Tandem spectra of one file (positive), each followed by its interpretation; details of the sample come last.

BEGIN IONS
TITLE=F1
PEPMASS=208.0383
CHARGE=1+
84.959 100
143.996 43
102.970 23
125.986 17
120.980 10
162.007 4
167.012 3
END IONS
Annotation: Likely calcium adduct ion: CaC7H10N3O2+. Confidence 0.80. RT 8.7 min.

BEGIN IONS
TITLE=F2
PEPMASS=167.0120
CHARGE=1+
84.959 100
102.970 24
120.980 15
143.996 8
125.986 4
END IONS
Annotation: Likely inorganic or metal-containing ion. Confidence 0.80. RT 8.7 min.

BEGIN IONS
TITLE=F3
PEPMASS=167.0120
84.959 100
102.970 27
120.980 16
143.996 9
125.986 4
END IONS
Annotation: Likely inorganic or metal-containing ion. Confidence 0.80. RT 8.8 min.

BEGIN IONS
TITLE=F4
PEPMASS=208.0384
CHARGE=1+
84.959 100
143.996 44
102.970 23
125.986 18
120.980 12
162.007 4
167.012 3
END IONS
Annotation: Likely calcium adduct ion: CaC7H10N3O2+. Confidence 0.80. RT 8.9 min.

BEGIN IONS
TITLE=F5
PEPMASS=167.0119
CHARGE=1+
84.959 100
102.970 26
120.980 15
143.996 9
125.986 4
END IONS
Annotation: Likely inorganic or metal-containing ion. Confidence 0.80. RT 8.9 min.

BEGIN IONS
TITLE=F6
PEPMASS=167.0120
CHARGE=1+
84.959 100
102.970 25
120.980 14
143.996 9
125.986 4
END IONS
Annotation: Likely inorganic or metal-containing ion. Confidence 0.80. RT 9.0 min.

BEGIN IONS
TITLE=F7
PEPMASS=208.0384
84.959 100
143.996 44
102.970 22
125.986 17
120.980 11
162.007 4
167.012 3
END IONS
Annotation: Likely calcium adduct ion: CaC7H10N3O2+. Confidence 0.80. RT 9.0 min.

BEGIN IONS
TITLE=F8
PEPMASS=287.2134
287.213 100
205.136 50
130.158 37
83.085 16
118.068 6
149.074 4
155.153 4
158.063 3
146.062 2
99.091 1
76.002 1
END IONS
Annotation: Tentative formulas, best first: C15H31N2OS+ (score 0.75, explains 86%). Top candidate: [M+H]+ of C15H30N2OS. Assuming C15H31N2OS+: peaks explained: 205.136 C9H21N2OS+, 158.063 C7H12NOS+, 155.153 C9H19N2+, 149.074 C5H13N2OS+, 130.158 C8H20N+, 118.068 C5H12NS+, 83.085 C6H11+. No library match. RT 9.0 min.

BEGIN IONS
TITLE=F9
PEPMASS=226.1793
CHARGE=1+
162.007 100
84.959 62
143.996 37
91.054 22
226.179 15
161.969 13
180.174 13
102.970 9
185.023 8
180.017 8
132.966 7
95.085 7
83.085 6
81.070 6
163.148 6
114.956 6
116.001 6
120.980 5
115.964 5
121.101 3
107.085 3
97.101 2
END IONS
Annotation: Tentative composition C13H24NO2+. Some main peaks are unassigned, so the spectrum may be mixed. RT 9.1 min.

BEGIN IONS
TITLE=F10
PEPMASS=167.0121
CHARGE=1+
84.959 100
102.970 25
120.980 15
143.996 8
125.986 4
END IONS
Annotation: Likely inorganic or metal-containing ion. Confidence 0.80. RT 9.2 min.

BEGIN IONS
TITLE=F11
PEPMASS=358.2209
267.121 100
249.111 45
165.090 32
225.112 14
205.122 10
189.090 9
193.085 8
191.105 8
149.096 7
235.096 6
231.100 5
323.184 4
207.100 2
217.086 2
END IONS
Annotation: C18H32NO6+; most likely C18H28O6 as [M+NH4]+. No structure assigned. Some main peaks are unassigned, so the spectrum may be mixed. RT 9.2 min.

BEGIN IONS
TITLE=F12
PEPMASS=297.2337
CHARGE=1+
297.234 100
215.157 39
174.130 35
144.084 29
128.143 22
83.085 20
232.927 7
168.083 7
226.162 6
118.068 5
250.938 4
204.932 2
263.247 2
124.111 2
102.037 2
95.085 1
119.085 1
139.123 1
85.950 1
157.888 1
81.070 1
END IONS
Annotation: Fragments with one fitting formula: 128.143 C8H18N+, 124.111 C8H14N+, 83.085 C6H11+. Tentative formulas, best first: C17H33N2S+ (score 0.12, explains 79%). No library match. RT 9.3 min.

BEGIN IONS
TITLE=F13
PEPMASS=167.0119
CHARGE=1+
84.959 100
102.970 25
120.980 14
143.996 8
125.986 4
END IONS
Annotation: Likely inorganic or metal-containing ion. Confidence 0.80. RT 9.3 min.

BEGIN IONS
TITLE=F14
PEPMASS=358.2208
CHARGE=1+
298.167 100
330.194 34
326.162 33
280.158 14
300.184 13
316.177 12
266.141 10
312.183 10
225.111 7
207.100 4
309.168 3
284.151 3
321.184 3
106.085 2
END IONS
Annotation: Ion formula C18H32NO6+; adduct and structure open. This scan alone may not settle the call. RT 9.3 min.

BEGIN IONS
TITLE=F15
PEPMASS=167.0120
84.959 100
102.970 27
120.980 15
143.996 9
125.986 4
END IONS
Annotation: Likely inorganic or metal-containing ion. Confidence 0.80. RT 9.4 min.

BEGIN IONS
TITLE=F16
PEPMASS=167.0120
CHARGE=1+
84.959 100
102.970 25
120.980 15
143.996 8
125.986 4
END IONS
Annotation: Likely inorganic or metal-containing ion. Confidence 0.80. RT 9.5 min.

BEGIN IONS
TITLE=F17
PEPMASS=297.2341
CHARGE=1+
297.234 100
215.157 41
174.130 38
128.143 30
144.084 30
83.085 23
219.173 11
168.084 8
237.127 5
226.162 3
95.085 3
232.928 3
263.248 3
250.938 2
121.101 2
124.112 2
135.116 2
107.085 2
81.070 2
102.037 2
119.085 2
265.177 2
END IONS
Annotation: Fragments with one fitting formula: 135.116 C10H15+, 128.143 C8H18N+, 124.112 C8H14N+, 121.101 C9H13+, 107.085 C8H11+, 95.085 C7H11+, 83.085 C6H11+, 81.070 C6H9+. Tentative formulas, best first: C17H33N2S+ (score 0.35, explains 78%). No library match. RT 9.5 min.

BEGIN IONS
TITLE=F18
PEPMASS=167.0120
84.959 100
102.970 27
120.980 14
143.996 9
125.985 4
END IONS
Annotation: Likely inorganic or metal-containing ion. Confidence 0.80. RT 9.7 min.

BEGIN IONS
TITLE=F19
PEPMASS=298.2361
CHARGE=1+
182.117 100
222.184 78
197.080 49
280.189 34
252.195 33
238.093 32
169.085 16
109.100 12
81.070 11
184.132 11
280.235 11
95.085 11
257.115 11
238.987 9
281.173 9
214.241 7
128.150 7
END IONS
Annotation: C17H32NO3+; most likely C17H31NO3 as [M+H]+. No structure assigned. Confidence 0.81. RT 9.7 min.
Annotated peaks: m/z 252.195 C15H26NO2+ (loss of C2H6O) | m/z 222.184 C14H24NO+ (loss of C3H8O2) | m/z 184.132 C10H18NO2+ | m/z 182.117 C10H16NO2+ | m/z 169.085 C9H13O3+ | m/z 109.100 C8H13+ | m/z 95.085 C7H11+ | m/z 81.070 C6H9+

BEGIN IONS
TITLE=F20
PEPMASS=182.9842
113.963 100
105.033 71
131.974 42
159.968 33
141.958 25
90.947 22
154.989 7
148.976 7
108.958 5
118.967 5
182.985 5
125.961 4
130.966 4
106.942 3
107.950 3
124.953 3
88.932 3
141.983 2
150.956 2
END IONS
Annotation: Likely inorganic or metal-containing ion. Confidence 0.80. RT 9.8 min.

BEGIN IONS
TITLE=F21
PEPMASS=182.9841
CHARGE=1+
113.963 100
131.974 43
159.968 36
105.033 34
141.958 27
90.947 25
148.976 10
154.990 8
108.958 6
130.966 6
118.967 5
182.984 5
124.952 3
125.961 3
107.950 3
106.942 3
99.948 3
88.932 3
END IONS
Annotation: Likely inorganic or metal-containing ion. Confidence 0.80. RT 9.9 min.

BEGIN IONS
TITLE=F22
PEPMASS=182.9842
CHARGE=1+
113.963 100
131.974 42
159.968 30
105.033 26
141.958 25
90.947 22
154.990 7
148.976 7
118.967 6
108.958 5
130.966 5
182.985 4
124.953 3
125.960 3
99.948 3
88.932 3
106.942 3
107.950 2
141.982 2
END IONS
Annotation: Likely iron adduct ion: FeC5H7N2O2+. Confidence 0.91. RT 10.0 min.

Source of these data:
Source given for the study: environmental samples
Acquired on: Q Exactive
Material: soil dissolved organic matter
Method: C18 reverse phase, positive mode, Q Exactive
Extract: solid phase extraction (PPL), methanol
Setting: Amazon rain-forest soil
Title: Soil DOM
